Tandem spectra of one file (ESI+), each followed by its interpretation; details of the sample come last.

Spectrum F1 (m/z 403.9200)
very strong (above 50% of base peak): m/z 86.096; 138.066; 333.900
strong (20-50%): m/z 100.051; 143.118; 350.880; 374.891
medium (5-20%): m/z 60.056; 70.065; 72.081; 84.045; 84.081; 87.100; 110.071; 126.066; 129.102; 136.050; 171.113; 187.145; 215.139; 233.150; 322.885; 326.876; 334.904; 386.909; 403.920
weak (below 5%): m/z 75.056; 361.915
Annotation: Small ions: 138.066 C6H8N3O+, 126.066 C5H8N3O+, 100.051 C3H6N3O+, 86.096 C5H12N+, 84.081 C5H10N+, 84.045 C4H6NO+, 72.081 C4H10N+, 70.065 C4H8N+. Commonly read as 86.096 (leucine or isoleucine immonium), though other structures fit. Retention 1.8 min.

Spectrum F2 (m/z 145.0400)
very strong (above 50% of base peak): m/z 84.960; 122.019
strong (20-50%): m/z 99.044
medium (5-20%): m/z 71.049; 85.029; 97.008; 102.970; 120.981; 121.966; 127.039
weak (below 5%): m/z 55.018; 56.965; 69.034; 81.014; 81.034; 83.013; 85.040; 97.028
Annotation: Small ions: 71.049 C4H7O+. Retention 1.8 min.

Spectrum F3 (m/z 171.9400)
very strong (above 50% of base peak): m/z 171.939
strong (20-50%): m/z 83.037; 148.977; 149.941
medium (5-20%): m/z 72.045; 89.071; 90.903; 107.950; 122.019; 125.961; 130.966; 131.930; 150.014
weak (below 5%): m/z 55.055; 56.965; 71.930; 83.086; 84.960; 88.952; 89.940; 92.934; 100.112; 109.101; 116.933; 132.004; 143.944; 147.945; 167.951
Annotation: Neutral losses: CO to 143.944. Retention 1.8 min.

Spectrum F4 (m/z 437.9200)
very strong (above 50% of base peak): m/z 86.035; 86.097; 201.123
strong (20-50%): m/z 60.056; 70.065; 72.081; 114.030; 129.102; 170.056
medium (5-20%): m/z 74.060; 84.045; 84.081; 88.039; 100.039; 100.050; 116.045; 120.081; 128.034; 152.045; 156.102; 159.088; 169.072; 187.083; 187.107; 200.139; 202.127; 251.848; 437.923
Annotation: Small ions: 156.102 C8H14NO2+, 152.045 C6H6N3O2+, 128.034 C5H6NO3+, 120.081 C8H10N+, 100.050 C3H6N3O+, 100.039 C4H6NO2+, 88.039 C3H6NO2+, 86.097 C5H12N+, 84.081 C5H10N+, 84.045 C4H6NO+, 74.060 C3H8NO+, 72.081 C4H10N+, 70.065 C4H8N+. Commonly read as 86.097 (leucine or isoleucine immonium), 84.081 (lysine or pipecolate immonium), 70.065 (proline immonium), though other structures fit. Retention 1.7 min.

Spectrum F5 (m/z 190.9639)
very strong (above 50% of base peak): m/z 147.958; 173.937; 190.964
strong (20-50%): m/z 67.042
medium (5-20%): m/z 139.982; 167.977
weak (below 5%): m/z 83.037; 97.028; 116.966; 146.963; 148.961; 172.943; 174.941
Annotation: Reads as inorganic or metal-containing ion. Retention 1.8 min.

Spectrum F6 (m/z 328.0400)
very strong (above 50% of base peak): m/z 140.082 [C6H10N3O+ (loss of C5H5BrN2O)]; 157.109 [C6H13N4O+ (loss of C5H2BrNO)]; 183.088 [C7H11N4O2+ (loss of C4H4BrN)]
strong (20-50%): m/z 89.060; 328.040 [C11H15BrN5O2+ (precursor)]
medium (5-20%): m/z 60.056; 70.065 [C4H8N+]; 73.029 [C3H5O2+]; 97.076 [C5H9N2+]; 112.087 [C5H10N3+]; 115.087 [C5H11N2O+]; 122.071 [C6H8N3+]; 133.086; 138.066 [C6H8N3O+ (loss of C5H7BrN2O)]; 139.098 [C6H11N4+ (loss of C5H4BrNO2)]; 155.093 [C6H11N4O+ (loss of C5H4BrNO)]
weak (below 5%): m/z 86.097; 98.060; 113.071 [C5H9N2O+]; 141.086; 158.113; 171.939 [C5H3BrNO+ (loss of C6H12N4O)]; 177.112; 283.174; 310.030
Annotation: C11H15BrN5O2+; most likely C11H14BrN5O2 as [M+H]+. No structure assigned. Retention 1.8 min.
Candidates for C11H14BrN5O2 [M+H]+, with the chance of each: NC1=NC(CCCNC(=O)c2cc(Br)c[nH]2)C(=O)N1 (in silico), p=0.17; other, p=0.83

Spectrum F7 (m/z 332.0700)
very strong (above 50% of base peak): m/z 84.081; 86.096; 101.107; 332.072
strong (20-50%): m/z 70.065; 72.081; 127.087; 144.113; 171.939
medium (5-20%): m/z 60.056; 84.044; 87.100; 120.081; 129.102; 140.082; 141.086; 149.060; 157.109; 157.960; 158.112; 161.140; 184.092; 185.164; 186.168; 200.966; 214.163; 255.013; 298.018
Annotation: Small ions: 120.081 C8H10N+, 101.107 C5H13N2+, 86.096 C5H12N+, 84.081 C5H10N+, 84.044 C4H6NO+, 72.081 C4H10N+, 70.065 C4H8N+. Commonly read as 86.096 (leucine or isoleucine immonium), 84.081 (lysine or pipecolate immonium), 70.065 (proline immonium), though other structures fit. Retention 1.8 min.

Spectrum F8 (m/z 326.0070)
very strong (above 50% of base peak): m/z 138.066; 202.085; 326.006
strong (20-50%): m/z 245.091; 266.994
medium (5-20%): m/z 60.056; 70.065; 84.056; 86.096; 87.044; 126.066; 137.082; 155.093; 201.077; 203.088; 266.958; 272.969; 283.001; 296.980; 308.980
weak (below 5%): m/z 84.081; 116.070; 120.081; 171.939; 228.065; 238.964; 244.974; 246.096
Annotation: Neutral losses: NH3 to 308.980. Small ions: 87.044 C4H7O2+, 86.096 C5H12N+, 70.065 C4H8N+. Retention 1.7 min.

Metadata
Source given for the study: environmental samples
Mass spectrometer: Q Exactive
Preparation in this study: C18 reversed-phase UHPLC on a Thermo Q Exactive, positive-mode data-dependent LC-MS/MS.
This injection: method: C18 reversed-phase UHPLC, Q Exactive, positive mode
Project: EMP 500 Metabolomics
